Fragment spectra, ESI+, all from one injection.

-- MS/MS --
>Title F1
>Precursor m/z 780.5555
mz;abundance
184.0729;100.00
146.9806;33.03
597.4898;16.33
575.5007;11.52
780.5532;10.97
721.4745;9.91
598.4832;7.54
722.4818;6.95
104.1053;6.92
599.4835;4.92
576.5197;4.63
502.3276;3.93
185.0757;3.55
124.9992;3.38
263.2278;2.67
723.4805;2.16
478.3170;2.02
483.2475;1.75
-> Ion formula probably C42H80NNaO8P+. (p = 0.62). RT = 384 s.
Fragment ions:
  m/z 780.5532 C42H80NNaO8P+ precursor
  m/z 721.4745 C39H71NaO8P+ loss of C3H9N
  m/z 146.9806 C2H5NaO4P+
  m/z 104.1053 C5H14NO+

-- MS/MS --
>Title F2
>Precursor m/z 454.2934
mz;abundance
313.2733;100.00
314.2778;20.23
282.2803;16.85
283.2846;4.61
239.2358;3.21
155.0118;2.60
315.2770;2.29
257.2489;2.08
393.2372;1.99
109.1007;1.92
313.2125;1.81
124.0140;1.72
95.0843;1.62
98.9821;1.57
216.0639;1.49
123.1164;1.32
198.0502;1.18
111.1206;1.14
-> Likely the lipid LPE 16:0 (C21H44NO7P, [M+H]+). (p = 0.84). RT = 385 s.
Fragment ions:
  m/z 313.2733 C19H37O3+
  m/z 282.2803 C18H36NO+

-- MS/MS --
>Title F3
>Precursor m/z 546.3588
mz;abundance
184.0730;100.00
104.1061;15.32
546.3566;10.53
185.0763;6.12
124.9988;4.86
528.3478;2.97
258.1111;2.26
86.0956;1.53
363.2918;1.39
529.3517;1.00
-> Likely the lipid LPC 20:3 (C28H52NO7P, [M+H]+). (p = 0.73). RT = 393 s.
Fragment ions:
  m/z 546.3566 C28H53NO7P+ precursor
  m/z 124.9988 C2H6O4P+
  m/z 104.1061 C5H14NO+

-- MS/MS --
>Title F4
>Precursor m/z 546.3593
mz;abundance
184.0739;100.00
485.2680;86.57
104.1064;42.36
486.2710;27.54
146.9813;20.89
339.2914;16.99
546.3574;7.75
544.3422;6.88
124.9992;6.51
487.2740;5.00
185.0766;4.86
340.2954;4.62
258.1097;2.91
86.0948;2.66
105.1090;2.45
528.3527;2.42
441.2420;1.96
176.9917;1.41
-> A weak lead: LPC 20:3, C28H52NO7P, [M+H]+. This scan alone may not settle the call. (p = 0.63). RT = 403 s.
Fragment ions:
  m/z 546.3574 C28H53NO7P+ precursor
  m/z 146.9813 C4H4O4P+
  m/z 124.9992 C2H6O4P+
  m/z 104.1064 C5H14NO+

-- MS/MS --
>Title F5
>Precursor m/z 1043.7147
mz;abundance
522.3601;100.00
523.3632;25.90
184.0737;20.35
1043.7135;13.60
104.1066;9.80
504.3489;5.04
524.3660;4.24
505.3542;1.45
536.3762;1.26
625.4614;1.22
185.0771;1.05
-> Composition C52H105N2O14P2+; not identified further. Much of the strong signal is not assigned to this ion. RT = 404 s

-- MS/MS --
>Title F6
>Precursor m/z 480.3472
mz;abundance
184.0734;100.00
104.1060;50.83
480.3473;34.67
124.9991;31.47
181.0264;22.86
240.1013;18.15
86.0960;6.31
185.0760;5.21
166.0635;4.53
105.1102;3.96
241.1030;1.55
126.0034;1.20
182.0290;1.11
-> Composition C24H51NO6P+; not identified further. RT = 406 s

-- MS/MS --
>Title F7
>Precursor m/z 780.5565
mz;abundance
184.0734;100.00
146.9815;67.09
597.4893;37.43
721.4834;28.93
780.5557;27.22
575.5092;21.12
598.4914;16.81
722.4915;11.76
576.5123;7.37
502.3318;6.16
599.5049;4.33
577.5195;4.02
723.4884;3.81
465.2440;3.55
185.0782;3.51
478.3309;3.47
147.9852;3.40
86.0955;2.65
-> A weak lead: PC 36:5, C44H78NO8P, [M+H]+. (p = 0.58). RT = 410 s.
Fragment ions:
  m/z 780.5557 C44H79NO8P+ precursor
  m/z 721.4834 C41H70O8P+ loss of C3H9N
  m/z 599.5049 C39H67O4+
  m/z 597.4893 C39H65O4+
  m/z 577.5195 C37H69O4+
  m/z 146.9815 C4H4O4P+

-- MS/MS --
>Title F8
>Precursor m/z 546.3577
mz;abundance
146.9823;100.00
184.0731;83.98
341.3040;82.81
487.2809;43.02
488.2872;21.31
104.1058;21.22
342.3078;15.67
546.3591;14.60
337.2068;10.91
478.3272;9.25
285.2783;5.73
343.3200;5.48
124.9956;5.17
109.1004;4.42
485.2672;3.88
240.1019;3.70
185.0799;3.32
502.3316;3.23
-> Likely the lipid LPC 18:0 (C26H54NO7P, [M+Na]+). (p = 0.77). RT = 427 s.
Fragment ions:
  m/z 487.2809 C23H45NaO7P+ loss of C3H9N
  m/z 343.3200 C21H43O3+
  m/z 341.3040 C21H41O3+
  m/z 285.2783 C18H37O2+
  m/z 109.1004 C8H13+
  m/z 104.1058 C5H14NO+

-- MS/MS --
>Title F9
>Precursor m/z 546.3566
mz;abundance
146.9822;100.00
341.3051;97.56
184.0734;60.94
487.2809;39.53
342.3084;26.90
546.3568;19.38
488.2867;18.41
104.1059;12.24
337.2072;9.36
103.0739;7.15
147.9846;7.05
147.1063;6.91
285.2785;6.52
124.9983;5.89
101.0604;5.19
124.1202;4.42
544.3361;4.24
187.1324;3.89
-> Likely the lipid LPC 18:0 (C26H54NO7P, [M+Na]+). (p = 0.76). RT = 428 s.
Fragment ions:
  m/z 487.2809 C23H45NaO7P+ loss of C3H9N
  m/z 341.3051 C21H41O3+
  m/z 285.2785 C18H37O2+
  m/z 104.1059 C5H14NO+
  m/z 103.0739 C5H11O2+
  m/z 101.0604 C5H9O2+

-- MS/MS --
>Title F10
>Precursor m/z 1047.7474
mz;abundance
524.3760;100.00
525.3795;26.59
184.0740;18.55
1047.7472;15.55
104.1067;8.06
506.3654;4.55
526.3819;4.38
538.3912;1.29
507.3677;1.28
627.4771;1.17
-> Composition C52H109N2O14P2+; not identified further. Much of the strong signal is not assigned to this ion. RT = 434 s

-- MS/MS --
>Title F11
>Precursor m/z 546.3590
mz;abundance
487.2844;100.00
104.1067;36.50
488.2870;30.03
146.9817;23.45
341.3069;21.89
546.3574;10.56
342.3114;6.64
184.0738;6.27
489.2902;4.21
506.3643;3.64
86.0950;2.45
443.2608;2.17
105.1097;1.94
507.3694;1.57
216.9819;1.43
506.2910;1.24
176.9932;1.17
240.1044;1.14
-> A weak lead: LPC 18:0, C26H54NO7P, [M+Na]+. RT = 435 s

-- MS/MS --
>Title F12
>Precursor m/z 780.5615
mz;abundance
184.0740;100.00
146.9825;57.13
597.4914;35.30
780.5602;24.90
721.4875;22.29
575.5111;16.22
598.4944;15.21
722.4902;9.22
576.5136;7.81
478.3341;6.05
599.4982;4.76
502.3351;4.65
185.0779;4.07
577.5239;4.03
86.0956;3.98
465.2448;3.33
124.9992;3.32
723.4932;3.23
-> A weak lead: PC 36:5, C44H78NO8P, [M+H]+. (p = 0.58). RT = 441 s.
Fragment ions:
  m/z 146.9825 C4H4O4P+

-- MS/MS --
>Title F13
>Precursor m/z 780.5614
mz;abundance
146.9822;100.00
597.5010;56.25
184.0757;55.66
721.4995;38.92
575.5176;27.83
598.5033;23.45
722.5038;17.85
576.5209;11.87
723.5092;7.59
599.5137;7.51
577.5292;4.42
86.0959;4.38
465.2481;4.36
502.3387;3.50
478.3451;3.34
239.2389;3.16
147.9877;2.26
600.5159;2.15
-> Ion formula probably C44H79NO8P+. This scan alone may not settle the call. (p = 0.68). RT = 452 s.
Fragment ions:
  m/z 146.9822 C4H4O4P+
  m/z 86.0959 C5H12N+

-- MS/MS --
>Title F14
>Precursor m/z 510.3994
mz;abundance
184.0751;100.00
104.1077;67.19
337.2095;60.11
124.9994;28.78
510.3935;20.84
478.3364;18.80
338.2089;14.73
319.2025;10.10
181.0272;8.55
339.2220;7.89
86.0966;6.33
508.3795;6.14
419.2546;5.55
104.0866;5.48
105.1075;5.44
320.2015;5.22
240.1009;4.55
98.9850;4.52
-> Composition C26H57NO6P+; not identified further. (p = 1.00). RT = 455 s.
Fragment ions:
  m/z 510.3935 C26H57NO6P+ precursor
  m/z 338.2089 C15H33NO5P+
  m/z 337.2095 C16H34O5P+
  m/z 124.9994 C2H6O4P+
  m/z 104.1077 C5H14NO+
  m/z 98.9850 H4O4P+
  m/z 86.0966 C5H12N+

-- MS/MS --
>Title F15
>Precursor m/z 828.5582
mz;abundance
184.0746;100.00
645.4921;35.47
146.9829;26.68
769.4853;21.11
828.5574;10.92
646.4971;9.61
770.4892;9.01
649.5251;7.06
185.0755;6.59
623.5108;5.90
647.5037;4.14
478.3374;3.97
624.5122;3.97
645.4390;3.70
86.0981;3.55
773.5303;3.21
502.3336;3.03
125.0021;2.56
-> Ion formula probably C46H80NNaO8P+. (p = 0.89). RT = 481 s.
Fragment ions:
  m/z 146.9829 C4H4O4P+

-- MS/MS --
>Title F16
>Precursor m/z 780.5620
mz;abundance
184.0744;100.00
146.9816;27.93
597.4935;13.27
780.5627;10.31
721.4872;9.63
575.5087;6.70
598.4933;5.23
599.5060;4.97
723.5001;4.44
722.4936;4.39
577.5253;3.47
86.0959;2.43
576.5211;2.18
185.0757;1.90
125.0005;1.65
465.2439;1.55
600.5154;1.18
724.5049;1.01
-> Ion formula probably C44H79NO8P+. This scan alone may not settle the call. (p = 0.52). RT = 483 s.
Fragment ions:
  m/z 146.9816 C4H4O4P+

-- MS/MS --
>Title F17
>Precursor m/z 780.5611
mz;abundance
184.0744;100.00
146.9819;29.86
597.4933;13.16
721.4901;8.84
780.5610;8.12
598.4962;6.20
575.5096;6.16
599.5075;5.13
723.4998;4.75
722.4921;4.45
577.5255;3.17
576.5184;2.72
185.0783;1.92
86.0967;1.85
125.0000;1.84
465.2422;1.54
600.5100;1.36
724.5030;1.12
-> A weak lead: PC 36:5, C44H78NO8P, [M+H]+. This scan alone may not settle the call. (p = 0.53). RT = 485 s.
Fragment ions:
  m/z 723.4998 C41H72O8P+ loss of C3H7N
  m/z 146.9819 C4H4O4P+

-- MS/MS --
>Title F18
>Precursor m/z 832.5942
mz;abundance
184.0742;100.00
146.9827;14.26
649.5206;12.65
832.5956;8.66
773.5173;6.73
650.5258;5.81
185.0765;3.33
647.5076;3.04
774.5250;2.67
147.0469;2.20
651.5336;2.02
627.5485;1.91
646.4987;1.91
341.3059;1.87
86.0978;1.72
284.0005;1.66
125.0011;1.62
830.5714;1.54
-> Ion formula probably C46H84NNaO8P+. (p = 0.61). RT = 495 s

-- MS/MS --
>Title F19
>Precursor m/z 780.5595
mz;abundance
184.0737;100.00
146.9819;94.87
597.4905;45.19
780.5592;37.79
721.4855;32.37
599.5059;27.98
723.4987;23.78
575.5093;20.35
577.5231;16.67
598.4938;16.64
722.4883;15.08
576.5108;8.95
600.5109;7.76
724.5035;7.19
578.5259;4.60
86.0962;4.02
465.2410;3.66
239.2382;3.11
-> A weak lead: PC 36:5, C44H78NO8P, [M+H]+. (p = 0.58). RT = 499 s.
Fragment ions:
  m/z 723.4987 C41H72O8P+ loss of C3H7N
  m/z 577.5231 C34H74O4P+
  m/z 146.9819 C4H4O4P+
  m/z 86.0962 C5H12N+

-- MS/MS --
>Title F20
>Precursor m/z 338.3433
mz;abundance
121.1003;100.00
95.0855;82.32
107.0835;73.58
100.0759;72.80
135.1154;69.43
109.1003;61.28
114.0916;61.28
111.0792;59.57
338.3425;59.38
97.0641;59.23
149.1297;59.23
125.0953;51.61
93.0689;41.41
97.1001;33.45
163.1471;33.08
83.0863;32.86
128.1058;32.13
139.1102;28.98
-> A weak lead: FA 22:1 amide, C22H43NO, [M+H]+. (p = 0.57). RT = 548 s.
Fragment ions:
  m/z 338.3425 C22H44NO+ precursor
  m/z 163.1471 C12H19+
  m/z 149.1297 C11H17+
  m/z 139.1102 C9H15O+
  m/z 135.1154 C10H15+
  m/z 128.1058 C7H14NO+
  m/z 125.0953 C8H13O+
  m/z 121.1003 C9H13+
  m/z 114.0916 C6H12NO+
  m/z 111.0792 C7H11O+
  m/z 109.1003 C8H13+
  m/z 107.0835 C8H11+
  m/z 100.0759 C5H10NO+
  m/z 97.1001 C7H13+
  m/z 97.0641 C6H9O+
  m/z 95.0855 C7H11+
  m/z 93.0689 C7H9+
  m/z 83.0863 C6H11+

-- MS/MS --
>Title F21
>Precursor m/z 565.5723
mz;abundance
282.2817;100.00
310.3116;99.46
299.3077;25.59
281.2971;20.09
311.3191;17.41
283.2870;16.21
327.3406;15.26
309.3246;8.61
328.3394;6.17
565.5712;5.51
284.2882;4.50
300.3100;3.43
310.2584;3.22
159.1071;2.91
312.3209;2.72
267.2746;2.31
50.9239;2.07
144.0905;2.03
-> Composition C36H73N2O2+; not identified further. This scan alone may not settle the call. RT = 554 s

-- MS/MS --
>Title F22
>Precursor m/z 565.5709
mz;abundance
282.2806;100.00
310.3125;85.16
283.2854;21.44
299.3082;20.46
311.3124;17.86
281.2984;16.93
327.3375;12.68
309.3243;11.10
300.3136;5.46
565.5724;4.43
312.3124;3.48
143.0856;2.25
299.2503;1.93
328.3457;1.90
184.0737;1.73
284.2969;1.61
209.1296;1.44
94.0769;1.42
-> Composition C36H73N2O2+; not identified further. This scan alone may not settle the call. RT = 555 s

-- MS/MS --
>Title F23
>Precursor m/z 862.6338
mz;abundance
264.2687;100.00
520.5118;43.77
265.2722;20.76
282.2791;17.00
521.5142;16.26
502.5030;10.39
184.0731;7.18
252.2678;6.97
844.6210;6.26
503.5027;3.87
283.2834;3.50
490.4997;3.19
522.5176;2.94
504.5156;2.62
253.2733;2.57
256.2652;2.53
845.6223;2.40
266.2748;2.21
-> A weak lead: Hex2Cer 34:1;O2, C46H87NO13, [M+H]+. (p = 0.62). RT = 559 s.
Fragment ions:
  m/z 282.2791 C18H36NO+
  m/z 264.2687 C18H34N+
  m/z 252.2678 C17H34N+

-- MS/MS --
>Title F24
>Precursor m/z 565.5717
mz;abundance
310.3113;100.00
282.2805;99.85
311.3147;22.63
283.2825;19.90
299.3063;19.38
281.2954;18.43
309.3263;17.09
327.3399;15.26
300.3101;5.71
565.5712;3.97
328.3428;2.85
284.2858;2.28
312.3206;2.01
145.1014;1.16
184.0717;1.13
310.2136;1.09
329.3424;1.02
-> Likely N-[2-(hexadecanoylamino)ethyl]octadecanamide, CCCCCCCCCCCCCCCCCC(=O)NCCNC(=O)CCCCCCCCCCCCCCC or a close isomer (C36H72N2O2, [M+H]+). Class: Fatty Acyls. (p = 0.73). RT = 560 s.
Structure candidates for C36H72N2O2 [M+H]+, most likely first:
  N-[2-(hexadecanoylamino)ethyl]octadecanamide, CCCCCCCCCCCCCCCCCC(=O)NCCNC(=O)CCCCCCCCCCCCCCC (0.73)
  something else (0.27)
Fragment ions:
  m/z 310.3113 C20H40NO+
  m/z 309.3263 C20H41N2+
  m/z 299.3063 C18H39N2O+
  m/z 282.2805 C18H36NO+
  m/z 281.2954 C18H37N2+

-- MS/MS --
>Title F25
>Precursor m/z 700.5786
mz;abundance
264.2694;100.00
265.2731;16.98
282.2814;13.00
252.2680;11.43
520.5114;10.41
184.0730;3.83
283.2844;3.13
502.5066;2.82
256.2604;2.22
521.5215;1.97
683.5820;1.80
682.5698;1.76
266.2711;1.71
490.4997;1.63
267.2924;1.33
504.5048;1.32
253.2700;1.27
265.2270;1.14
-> A weak lead: HexCer 34:1;O2, C40H77NO8, [M+H]+. (p = 0.62). RT = 578 s.
Fragment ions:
  m/z 520.5114 C34H66NO2+
  m/z 264.2694 C18H34N+
  m/z 252.2680 C17H34N+

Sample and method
Species: Homo sapiens
Acquired on: maXis
Material: plasma
Title: S aureus infection biomarkers
